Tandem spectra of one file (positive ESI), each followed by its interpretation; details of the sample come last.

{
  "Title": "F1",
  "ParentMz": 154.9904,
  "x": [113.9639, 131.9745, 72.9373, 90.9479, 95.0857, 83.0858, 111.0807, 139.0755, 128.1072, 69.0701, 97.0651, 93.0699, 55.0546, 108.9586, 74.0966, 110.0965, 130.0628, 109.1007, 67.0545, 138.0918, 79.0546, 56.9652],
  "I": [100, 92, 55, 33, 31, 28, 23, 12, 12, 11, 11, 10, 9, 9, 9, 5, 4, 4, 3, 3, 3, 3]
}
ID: Reads as inorganic or metal-containing ion. Estimated probability 0.80. Retention 7.6 min.

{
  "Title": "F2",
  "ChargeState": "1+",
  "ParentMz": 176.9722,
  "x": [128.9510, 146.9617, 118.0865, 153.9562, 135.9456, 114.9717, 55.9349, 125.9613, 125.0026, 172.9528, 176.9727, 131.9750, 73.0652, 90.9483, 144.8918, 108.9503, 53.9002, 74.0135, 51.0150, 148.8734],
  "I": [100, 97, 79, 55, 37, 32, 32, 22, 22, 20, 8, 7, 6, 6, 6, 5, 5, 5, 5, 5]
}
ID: Reads as inorganic or metal-containing ion. Estimated probability 0.80. Retention 7.5 min.

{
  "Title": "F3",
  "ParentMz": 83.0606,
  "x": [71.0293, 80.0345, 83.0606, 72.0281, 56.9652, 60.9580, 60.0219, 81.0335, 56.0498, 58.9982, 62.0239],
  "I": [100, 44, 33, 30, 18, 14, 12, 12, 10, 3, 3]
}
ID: Tentative composition C4H7N2+. A better scan would help confirm this. Some main peaks are unassigned, so the spectrum may be mixed. Retention 7.6 min.

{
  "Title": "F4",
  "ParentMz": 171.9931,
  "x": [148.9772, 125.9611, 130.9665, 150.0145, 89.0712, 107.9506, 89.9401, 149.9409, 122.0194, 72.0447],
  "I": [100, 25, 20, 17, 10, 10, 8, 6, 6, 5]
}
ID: Reads as inorganic or metal-containing ion. Estimated probability 0.80. Retention 7.6 min.

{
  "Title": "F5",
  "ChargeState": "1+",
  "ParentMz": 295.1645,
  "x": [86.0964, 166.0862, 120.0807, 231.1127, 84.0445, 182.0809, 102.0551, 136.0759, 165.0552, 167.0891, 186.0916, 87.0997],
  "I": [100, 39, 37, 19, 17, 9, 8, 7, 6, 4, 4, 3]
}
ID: [M+H]+ of C15H22N2O4; a weak lead is H-Leu-Tyr-OH, CC(C)CC(N)C(=O)NC(Cc1ccc(O)cc1)C(=O)O or something close to it. Likely class: Carboxylic acids and derivatives. Estimated probability 0.55. Retention 7.6 min.
Peak assignments: m/z 231.1127 C13H15N2O2+ loss of C2H8O2; m/z 182.0809 C9H12NO3+; m/z 166.0862 C9H12NO2+; m/z 165.0552 C9H9O3+; m/z 136.0759 C8H10NO+; m/z 120.0807 C8H10N+; m/z 102.0551 C4H8NO2+; m/z 86.0964 C5H12N+; m/z 84.0445 C4H6NO+
Ranked candidates for C15H22N2O4 [M+H]+: H-Leu-Tyr-OH, CC(C)CC(N)C(=O)NC(Cc1ccc(O)cc1)C(=O)O (55%); Ile-Tyr, CCC(C)C(N)C(=O)NC(Cc1ccc(O)cc1)C(=O)O (11%); none of these (34%)

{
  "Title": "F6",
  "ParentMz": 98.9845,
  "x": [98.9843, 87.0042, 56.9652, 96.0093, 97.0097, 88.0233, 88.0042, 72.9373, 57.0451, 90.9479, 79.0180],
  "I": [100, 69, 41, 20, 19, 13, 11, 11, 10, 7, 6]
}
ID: Tentative composition C2H4KO2+. This spectrum alone may not be enough to confirm it. Some main peaks are unassigned, so the spectrum may be mixed. Retention 7.5 min.

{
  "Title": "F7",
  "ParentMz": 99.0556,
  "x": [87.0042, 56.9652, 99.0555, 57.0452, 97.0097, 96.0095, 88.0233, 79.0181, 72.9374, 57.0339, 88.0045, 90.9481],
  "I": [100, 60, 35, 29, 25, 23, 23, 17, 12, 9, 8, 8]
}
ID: Neutral losses: C2H2O to 57.0452. Retention 7.6 min.

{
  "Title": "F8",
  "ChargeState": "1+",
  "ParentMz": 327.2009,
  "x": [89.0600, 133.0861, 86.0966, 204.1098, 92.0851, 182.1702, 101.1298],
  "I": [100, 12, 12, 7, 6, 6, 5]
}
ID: Unknown. Retention 7.6 min.

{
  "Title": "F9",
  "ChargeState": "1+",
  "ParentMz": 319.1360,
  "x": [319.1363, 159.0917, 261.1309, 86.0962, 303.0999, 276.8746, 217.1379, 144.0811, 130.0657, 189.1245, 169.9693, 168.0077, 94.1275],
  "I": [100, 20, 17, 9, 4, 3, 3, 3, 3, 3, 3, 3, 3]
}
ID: No confident match or formula. Retention 7.5 min.

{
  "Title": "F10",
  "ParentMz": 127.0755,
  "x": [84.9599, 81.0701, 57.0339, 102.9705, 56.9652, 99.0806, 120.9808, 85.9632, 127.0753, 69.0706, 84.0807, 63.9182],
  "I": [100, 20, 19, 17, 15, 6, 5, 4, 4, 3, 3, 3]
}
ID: C7H11O2+; most likely C7H10O2 as [M+H]+. No structure assigned. Some main peaks are unassigned, so the spectrum may be mixed. Retention 7.4 min.

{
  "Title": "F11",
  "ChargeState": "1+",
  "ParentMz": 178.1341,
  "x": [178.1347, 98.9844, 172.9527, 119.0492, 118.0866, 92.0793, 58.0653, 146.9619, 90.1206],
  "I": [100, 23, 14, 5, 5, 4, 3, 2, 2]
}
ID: No annotation. Retention 7.5 min.

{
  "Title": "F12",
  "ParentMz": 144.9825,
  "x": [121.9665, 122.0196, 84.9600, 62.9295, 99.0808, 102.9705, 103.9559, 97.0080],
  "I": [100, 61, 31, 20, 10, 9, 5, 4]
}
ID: Reads as inorganic or metal-containing ion. Estimated probability 0.80. Retention 7.4 min.

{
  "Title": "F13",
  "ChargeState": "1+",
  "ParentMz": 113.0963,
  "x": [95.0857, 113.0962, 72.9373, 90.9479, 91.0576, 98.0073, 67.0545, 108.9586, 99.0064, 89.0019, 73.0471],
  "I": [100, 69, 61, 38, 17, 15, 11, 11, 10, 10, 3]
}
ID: C7H13O+; most likely C7H12O as [M+H]+. No structure assigned. Retention 7.5 min.

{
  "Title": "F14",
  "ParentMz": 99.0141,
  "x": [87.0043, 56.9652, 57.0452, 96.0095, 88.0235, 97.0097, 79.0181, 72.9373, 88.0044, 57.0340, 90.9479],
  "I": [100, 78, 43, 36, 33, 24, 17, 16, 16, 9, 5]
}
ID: Unknown. Retention 7.6 min.

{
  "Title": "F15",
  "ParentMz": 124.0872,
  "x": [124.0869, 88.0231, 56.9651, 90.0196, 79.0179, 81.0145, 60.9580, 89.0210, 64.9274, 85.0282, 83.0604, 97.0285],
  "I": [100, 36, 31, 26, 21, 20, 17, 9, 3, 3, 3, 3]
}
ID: Tentative composition C6H10N3+. This spectrum alone may not be enough to confirm it. Some main peaks are unassigned, so the spectrum may be mixed. Retention 7.6 min.

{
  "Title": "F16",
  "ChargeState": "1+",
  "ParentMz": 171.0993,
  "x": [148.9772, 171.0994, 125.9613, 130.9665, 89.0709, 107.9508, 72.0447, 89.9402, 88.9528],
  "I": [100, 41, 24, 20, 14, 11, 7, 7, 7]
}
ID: The ion is C7H16NaO3+. Another ion of the same compound would help confirm this. Some main peaks are unassigned, so the spectrum may be mixed. Retention 7.5 min.

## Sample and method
This injection: method: positive mode, data-dependent MS2, Q Exactive; run type: pooled QC
Data set: Metabolomics Workbench ST000288 - GNPS - Metabolomic profiling of AML Cell Lines
